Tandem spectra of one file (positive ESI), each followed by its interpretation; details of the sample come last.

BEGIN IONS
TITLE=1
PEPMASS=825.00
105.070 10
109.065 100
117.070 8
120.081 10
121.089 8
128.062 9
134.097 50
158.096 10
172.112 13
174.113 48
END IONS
By mass alone: 174.113 C8H16NO3+, 172.112 C12H14N+, 158.096 C11H12N+, 134.097 C9H12N+, 120.081 C8H10N+, 117.070 C9H9+, 109.065 C7H9O+, 105.070 C8H9+. Observed at 6.2 min.

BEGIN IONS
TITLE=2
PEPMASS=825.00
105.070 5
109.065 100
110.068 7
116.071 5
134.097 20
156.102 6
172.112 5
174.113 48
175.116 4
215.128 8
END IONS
By mass alone: 174.113 C8H16NO3+, 156.102 C8H14NO2+, 134.097 C9H12N+, 109.065 C7H9O+. Observed at 6.2 min.

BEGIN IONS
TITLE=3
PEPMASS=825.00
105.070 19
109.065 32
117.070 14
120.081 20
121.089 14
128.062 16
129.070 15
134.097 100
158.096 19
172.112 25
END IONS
By mass alone: 172.112 C12H14N+, 158.096 C11H12N+, 134.097 C9H12N+, 129.070 C10H9+, 120.081 C8H10N+, 117.070 C9H9+, 109.065 C7H9O+, 105.070 C8H9+. Possible markers: 120.081 (phenylalanine immonium). Observed at 6.2 min.

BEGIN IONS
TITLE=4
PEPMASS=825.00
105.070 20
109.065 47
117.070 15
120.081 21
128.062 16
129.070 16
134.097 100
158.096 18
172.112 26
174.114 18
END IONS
By mass alone: 172.112 C12H14N+, 158.096 C11H12N+, 134.097 C9H12N+, 129.070 C10H9+, 120.081 C8H10N+, 117.070 C9H9+, 109.065 C7H9O+, 105.070 C8H9+. Possible markers: 120.081 (phenylalanine immonium). Observed at 6.2 min.

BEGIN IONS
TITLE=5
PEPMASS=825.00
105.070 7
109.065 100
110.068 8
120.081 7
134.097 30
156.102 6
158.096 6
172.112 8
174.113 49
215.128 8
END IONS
By mass alone: 174.113 C8H16NO3+, 172.112 C12H14N+, 158.096 C11H12N+, 156.102 C8H14NO2+, 134.097 C9H12N+, 120.081 C8H10N+, 109.065 C7H9O+, 105.070 C8H9+. Observed at 6.2 min.

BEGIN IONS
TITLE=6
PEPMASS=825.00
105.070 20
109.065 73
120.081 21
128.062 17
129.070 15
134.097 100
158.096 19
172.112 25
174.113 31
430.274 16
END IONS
By mass alone: 174.113 C8H16NO3+, 172.112 C12H14N+, 158.096 C11H12N+, 134.097 C9H12N+, 129.070 C10H9+, 120.081 C8H10N+, 109.065 C7H9O+, 105.070 C8H9+. Possible markers: 120.081 (phenylalanine immonium). Observed at 6.2 min.

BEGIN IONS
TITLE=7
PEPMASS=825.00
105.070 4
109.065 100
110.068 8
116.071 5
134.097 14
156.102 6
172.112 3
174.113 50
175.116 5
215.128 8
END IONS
By mass alone: 174.113 C8H16NO3+, 156.102 C8H14NO2+, 134.097 C9H12N+, 109.065 C7H9O+. Observed at 6.2 min.

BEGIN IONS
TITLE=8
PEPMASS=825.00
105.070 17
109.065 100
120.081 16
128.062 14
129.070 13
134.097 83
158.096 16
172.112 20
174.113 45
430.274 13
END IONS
By mass alone: 174.113 C8H16NO3+, 172.112 C12H14N+, 158.096 C11H12N+, 134.097 C9H12N+, 129.070 C10H9+, 120.081 C8H10N+, 109.065 C7H9O+, 105.070 C8H9+. Possible markers: 120.081 (phenylalanine immonium). Observed at 6.2 min.

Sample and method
Instrument: Q Exactive HF
Preparation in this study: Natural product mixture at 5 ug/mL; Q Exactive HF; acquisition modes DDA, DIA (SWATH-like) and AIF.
Study design: A mixture of natural product standards was analysed with three acquisition modes: data-dependent MS/MS, data-independent (SWATH) and all-ion fragmentation. The design compares acquisition methods with triplicate injections.
Material: mixture of natural product standards
Dose: 5 ug/mL
Run type: standard
Method: all-ion fragmentation (AIF), Q Exactive HF
Dataset: DDA, DIA and AIF comparison of a mixture of Natural Products.
